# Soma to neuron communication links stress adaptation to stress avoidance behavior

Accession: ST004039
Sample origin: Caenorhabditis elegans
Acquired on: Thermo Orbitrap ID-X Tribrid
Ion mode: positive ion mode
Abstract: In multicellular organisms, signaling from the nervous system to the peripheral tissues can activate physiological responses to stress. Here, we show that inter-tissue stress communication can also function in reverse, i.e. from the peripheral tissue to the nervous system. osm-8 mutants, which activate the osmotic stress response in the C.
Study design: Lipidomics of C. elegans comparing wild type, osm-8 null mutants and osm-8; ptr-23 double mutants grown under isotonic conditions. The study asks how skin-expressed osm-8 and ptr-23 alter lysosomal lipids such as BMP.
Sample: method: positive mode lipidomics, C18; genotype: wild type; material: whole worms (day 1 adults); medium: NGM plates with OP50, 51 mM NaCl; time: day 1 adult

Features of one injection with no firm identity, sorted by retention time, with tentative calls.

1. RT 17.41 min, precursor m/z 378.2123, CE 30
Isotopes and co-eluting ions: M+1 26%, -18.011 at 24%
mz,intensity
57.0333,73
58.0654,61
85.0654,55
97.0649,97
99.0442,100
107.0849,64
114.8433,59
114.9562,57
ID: Tentative composition C17H32NO8+. A better scan would help confirm this. Confidence 0.88.

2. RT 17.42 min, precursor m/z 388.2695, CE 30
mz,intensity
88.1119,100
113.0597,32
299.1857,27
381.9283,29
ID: Tentative composition C20H38NO6+. This ion alone may not settle the call. Confidence 0.52. The spectrum may be mixed.

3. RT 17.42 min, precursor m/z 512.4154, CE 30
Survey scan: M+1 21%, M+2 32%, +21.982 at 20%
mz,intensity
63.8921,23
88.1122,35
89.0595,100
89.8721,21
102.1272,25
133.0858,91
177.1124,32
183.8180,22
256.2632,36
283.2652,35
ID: Tentative composition C26H58NO8+. Likely class: Organooxygen compounds. Confidence 0.89.

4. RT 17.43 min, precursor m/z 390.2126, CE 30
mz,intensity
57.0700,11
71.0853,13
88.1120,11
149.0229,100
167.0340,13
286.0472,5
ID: Small ions: 88.1120 C5H14N+, 71.0853 C5H11+, 57.0700 C4H9+. The spectrum may be mixed.

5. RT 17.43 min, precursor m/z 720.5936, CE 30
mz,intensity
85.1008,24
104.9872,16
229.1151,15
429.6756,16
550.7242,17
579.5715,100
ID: Small ions: 85.1008 C6H13+. Ranked ion formulas (unconfirmed): C47H78NO4+ (48% of fragment height). The spectrum may be mixed.

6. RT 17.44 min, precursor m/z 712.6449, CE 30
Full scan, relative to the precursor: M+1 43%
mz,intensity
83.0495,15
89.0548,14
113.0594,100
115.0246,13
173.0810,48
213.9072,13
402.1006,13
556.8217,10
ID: Tentative composition C43H86NO6+.

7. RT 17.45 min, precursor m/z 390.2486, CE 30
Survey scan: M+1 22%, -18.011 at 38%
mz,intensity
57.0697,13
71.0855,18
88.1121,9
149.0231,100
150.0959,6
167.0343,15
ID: Small ions: 88.1121 C5H14N+, 71.0855 C5H11+, 57.0697 C4H9+.

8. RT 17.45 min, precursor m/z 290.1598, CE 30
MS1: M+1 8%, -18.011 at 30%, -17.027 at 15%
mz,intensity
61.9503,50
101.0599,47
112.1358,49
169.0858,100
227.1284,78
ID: The ion is C13H24NO6+. A better scan would help confirm this. Confidence 0.93.

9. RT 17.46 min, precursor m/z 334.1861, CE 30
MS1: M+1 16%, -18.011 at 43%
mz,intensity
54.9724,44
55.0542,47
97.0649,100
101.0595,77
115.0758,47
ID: Tentative composition C15H28NO7+. A better scan would help confirm this. Confidence 0.81.

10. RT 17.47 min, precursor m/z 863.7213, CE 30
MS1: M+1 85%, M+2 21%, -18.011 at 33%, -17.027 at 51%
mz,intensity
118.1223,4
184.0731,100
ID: Tentative composition C48H100N2O8P+. Confidence 0.66.

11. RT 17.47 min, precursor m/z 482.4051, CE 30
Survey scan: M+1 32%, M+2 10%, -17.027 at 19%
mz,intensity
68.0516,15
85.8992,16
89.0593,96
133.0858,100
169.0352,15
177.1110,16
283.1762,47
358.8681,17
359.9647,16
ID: Likely formula C25H52O7 ([M+NH4]+, ion C25H56NO7+). Likely class: Organooxygen compounds. A better scan would help confirm this. Confidence 0.84.
Candidates for C25H52O7 [M+NH4]+, with the chance of each: 22% CCCCCCCCCCCCCOCCOCCOCCOCCOCCOCCO | 6% CCCCCCCCCCCC(C)OCCOCCOCCOCCOCCOCCO (in silico) | 72% none of these

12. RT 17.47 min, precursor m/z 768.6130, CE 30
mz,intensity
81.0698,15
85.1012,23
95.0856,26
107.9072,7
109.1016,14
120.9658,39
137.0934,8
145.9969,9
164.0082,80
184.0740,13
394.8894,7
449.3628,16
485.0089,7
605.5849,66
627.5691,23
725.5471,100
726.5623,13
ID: Small ions: 95.0856 C7H11+, 85.1012 C6H13+, 81.0698 C6H9+. The spectrum may be mixed.

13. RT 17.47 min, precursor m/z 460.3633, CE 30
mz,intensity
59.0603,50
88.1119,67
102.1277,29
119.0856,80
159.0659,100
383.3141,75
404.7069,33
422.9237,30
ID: The ion is C25H50NO6+. Confidence 0.96. The spectrum may be mixed.

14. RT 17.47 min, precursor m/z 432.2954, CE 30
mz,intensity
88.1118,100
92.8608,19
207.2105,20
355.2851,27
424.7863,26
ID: Tentative composition C22H42NO7+. A better scan would help confirm this. Confidence 0.71. The spectrum may be mixed.

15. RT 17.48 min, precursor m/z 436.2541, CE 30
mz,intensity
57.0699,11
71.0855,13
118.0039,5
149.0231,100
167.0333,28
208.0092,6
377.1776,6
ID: Small ions: 167.0333 C8H7O4+, 71.0855 C5H11+, 57.0699 C4H9+. The spectrum may be mixed.

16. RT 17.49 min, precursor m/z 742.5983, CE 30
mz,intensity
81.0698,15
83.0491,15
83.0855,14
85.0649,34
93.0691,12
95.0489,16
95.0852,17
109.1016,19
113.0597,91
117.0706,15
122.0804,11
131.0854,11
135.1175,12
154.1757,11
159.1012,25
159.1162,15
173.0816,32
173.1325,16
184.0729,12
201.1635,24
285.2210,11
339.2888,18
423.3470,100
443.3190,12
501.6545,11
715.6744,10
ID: Tentative composition C46H80NO6+. The spectrum may be mixed.
